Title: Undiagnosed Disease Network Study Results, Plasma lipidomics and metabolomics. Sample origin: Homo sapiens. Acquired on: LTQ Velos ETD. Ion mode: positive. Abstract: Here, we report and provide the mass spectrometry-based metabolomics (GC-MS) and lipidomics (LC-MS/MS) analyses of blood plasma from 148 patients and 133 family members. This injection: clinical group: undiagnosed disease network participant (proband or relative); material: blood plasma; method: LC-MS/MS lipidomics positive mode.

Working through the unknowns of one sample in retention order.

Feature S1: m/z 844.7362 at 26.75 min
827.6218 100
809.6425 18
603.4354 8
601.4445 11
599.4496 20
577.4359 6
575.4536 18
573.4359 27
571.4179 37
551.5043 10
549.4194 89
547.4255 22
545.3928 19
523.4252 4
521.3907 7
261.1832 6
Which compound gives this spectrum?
Ion formula C53H98NO6+; adduct and structure open. This scan alone may not settle the call. Much of the strong signal is not assigned to this ion.

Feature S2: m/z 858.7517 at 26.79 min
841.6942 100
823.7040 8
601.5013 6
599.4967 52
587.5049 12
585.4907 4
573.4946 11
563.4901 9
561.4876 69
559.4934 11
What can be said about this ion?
Ion formula C54H100NO6+; adduct and structure open.

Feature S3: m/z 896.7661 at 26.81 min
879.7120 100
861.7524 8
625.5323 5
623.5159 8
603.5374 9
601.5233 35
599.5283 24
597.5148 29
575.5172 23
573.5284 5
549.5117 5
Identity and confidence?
Ion formula C57H102NO6+; adduct and structure open. This scan alone may not settle the call.

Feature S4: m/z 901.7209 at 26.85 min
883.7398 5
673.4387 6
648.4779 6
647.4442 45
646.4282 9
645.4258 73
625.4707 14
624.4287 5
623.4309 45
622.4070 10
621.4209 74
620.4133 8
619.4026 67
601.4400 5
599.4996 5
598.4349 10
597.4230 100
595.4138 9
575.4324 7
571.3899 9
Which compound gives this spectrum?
Tentative composition C57H98NaO6+. This scan alone may not settle the call.

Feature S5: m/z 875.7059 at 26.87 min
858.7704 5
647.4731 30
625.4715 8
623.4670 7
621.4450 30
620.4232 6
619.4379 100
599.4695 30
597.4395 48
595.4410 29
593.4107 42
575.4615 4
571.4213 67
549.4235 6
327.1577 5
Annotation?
Ion formula C55H96NaO6+; adduct and structure open. This scan alone may not settle the call.

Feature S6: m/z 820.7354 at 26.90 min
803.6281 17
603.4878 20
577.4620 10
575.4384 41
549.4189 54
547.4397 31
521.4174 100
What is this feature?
Tentative composition C51H98NO6+. This scan alone may not settle the call. Much of the strong signal is not assigned to this ion.

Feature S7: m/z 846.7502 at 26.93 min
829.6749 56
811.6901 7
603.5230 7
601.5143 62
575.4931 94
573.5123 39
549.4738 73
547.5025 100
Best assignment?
Ion formula C53H100NO6+; adduct and structure open. This scan alone may not settle the call.

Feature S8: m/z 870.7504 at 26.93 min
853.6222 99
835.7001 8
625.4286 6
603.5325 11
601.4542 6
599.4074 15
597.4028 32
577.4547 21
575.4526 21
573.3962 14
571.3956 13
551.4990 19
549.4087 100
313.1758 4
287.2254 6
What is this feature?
Tentative composition C55H100NO6+. Much of the strong signal is not assigned to this ion.

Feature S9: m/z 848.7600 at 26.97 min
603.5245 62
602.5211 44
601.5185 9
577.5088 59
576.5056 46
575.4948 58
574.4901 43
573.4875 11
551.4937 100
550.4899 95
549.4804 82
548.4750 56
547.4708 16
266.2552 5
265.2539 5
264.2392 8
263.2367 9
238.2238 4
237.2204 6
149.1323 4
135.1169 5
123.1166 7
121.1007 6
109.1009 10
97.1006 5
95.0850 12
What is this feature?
Tentative composition C53H100NO6+. What was isolated is the M+2 isotope of that ion.

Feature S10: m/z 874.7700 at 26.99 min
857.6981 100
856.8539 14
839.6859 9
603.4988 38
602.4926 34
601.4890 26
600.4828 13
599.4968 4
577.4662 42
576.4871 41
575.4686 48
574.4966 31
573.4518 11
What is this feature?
Ion formula C55H102NO6+; adduct and structure open. What was isolated is the M+2 isotope of that ion.

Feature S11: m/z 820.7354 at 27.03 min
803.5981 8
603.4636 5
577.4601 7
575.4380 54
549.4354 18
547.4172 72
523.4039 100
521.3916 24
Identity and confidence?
Ion formula C51H98NO6+; adduct and structure open. This scan alone may not settle the call. Much of the strong signal is not assigned to this ion.

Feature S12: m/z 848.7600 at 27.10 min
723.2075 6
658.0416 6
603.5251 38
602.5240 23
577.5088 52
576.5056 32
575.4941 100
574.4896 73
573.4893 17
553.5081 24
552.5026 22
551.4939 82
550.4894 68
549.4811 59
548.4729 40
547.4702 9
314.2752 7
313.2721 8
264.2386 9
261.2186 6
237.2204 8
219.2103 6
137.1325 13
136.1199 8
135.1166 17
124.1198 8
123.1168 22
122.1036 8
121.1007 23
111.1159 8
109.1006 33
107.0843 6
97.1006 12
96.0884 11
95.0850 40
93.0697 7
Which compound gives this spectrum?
Tentative composition C53H100NO6+. What was isolated is the M+2 isotope of that ion.

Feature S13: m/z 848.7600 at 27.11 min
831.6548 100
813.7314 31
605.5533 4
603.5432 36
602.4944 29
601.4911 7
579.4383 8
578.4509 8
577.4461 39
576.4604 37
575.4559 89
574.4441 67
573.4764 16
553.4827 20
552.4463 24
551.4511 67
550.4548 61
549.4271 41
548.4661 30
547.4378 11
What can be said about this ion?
Tentative composition C53H100NO6+. What was isolated is the M+2 isotope of that ion.

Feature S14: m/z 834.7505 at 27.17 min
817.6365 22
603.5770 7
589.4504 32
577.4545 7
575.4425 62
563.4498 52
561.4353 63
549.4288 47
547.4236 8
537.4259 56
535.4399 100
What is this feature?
Ion formula C52H100NO6+; adduct and structure open. This scan alone may not settle the call. Much of the strong signal is not assigned to this ion.

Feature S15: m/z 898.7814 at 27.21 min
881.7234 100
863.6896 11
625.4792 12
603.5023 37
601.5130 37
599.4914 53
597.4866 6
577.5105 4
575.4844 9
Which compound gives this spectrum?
Tentative composition C57H104NO6+. Much of the strong signal is not assigned to this ion.

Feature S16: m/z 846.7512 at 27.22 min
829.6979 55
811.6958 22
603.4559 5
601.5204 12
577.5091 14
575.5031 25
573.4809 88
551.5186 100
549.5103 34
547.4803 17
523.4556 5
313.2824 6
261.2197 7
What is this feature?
Main product ions: 601.5204 C39H69O4+, 575.5031 C37H67O4+, 261.2197 C18H29O+. Tentative composition C53H100NO6+.
